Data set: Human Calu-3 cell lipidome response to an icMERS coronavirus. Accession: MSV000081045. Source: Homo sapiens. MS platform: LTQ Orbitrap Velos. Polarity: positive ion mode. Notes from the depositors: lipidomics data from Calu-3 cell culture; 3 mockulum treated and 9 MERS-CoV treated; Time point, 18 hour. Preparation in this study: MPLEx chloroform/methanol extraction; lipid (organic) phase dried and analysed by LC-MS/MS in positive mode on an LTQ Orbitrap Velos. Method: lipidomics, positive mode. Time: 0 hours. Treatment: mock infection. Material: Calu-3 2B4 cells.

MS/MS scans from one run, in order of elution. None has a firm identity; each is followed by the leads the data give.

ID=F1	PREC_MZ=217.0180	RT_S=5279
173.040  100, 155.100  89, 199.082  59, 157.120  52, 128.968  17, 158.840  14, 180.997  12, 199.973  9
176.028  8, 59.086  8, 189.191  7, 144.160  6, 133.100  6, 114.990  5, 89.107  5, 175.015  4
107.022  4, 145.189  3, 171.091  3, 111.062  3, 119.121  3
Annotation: Neutral losses: 2 H2O to 180.997.

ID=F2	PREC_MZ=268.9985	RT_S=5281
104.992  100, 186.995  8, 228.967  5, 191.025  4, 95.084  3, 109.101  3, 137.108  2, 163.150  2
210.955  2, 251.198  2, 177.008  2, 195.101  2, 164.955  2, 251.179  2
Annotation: Probably not a sample metabolite as such: salt cluster ion, C6H9O6Na4+.

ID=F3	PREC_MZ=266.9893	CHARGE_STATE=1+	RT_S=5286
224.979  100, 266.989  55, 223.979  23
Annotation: Likely inorganic or metal-containing ion.

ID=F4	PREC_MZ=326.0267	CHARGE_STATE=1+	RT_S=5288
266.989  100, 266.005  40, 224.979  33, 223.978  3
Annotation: Neutral losses: C2H4O2 to 266.005. Ranked ion formulas (unconfirmed): C14H7F3NO5+ (87% of fragment height).

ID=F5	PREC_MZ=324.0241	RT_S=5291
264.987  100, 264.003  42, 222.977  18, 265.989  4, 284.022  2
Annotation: Neutral losses: C2H4O2 to 264.003. Ranked ion formulas (unconfirmed): C8H16KNO8P+ (81% of fragment height).

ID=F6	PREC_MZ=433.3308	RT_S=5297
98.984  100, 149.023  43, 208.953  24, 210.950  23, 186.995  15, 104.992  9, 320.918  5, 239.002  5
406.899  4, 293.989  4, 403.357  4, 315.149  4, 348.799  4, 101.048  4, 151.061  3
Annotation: Ion formula probably C27H45O4+. A better scan would help confirm this. Much of the strong signal is not assigned to this ion.

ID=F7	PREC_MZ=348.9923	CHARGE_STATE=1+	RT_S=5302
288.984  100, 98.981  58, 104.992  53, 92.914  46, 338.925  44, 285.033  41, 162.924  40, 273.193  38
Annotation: Likely inorganic or metal-containing ion.

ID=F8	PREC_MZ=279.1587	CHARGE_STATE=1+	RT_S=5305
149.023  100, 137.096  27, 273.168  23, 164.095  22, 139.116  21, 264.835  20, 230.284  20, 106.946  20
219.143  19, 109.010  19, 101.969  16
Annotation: Likely formula C16H22O4 ([M+H]+, ion C16H23O4+).

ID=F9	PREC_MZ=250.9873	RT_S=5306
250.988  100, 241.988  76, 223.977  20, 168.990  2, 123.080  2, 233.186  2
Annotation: Likely inorganic or metal-containing ion.

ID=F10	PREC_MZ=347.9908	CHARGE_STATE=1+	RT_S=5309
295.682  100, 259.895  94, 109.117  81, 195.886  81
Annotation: Likely inorganic or metal-containing ion.

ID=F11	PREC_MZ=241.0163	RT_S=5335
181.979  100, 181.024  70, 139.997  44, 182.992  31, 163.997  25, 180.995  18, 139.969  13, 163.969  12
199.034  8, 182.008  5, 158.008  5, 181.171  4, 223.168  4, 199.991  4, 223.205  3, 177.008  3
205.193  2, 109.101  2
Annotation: Probably not a sample metabolite as such: calcium adduct ion, CaC4H13N2O5S+.

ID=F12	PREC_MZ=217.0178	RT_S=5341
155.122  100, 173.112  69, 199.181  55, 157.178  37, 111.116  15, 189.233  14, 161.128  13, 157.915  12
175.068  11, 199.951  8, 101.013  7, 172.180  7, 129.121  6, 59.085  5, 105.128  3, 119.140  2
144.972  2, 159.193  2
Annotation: No confident match or formula.

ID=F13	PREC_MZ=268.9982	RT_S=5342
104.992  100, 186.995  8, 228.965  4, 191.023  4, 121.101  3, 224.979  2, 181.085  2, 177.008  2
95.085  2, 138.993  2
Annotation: Probably not a sample metabolite as such: salt cluster ion, C6H9O6Na4+.

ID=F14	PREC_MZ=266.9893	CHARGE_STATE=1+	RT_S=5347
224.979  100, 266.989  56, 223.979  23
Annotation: Likely inorganic or metal-containing ion.

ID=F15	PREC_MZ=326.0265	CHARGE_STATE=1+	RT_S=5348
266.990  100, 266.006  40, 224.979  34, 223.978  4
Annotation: Neutral losses: C2H4O2 to 266.006. Ranked ion formulas (unconfirmed): C14H7F3NO5+ (91% of fragment height).

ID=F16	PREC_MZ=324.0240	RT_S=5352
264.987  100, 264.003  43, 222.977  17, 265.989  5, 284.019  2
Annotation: Neutral losses: C2H4O2 to 264.003. Ranked ion formulas (unconfirmed): C6H16NO10P2+ (78% of fragment height).
